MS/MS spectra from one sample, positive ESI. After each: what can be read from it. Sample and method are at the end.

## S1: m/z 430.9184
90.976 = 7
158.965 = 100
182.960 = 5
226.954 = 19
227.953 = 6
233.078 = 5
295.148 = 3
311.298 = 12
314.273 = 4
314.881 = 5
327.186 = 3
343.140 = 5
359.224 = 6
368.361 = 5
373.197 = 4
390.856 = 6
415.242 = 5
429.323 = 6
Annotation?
Likely inorganic or metal-containing ion. tR 743 s.

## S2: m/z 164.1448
94.067 = 9
105.044 = 8
107.073 = 13 <C7H9N+•>
117.070 = 11
119.071 = 11
120.085 = 11
121.089 = 17 <C8H11N+•>
121.110 = 9
131.080 = 11
133.074 = 9
134.097 = 52 <C9H12N+>
135.105 = 100 <C9H13N+•>
146.097 = 8
147.099 = 11
148.110 = 19
149.121 = 22 <C10H15N+•>
154.081 = 9
164.143 = 15 <C11H18N+ (precursor)>
What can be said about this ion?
Ion C11H18N+, likely [M+H]+ of C11H17N; structure open. This scan alone may not settle the call. tR 746 s.

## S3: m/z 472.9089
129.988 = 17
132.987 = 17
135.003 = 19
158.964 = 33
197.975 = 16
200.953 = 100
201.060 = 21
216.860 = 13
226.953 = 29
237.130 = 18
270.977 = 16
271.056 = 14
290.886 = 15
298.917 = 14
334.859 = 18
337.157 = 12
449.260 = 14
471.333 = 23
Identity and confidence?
Likely inorganic or metal-containing ion. tR 733 s.

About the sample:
Source: Homo sapiens
Mass spectrometer: maXis
Study design: Mucus samples from cystic fibrosis patients (paired lung and sinus), non-CF sinusitis patients and healthy controls were profiled by LC-MS/MS. The design allows comparing sample site (lung vs sinus) within patients.
Preparation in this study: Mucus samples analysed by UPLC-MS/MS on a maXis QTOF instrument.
Material: sinus mucus
Data set: CF sinusitis samples
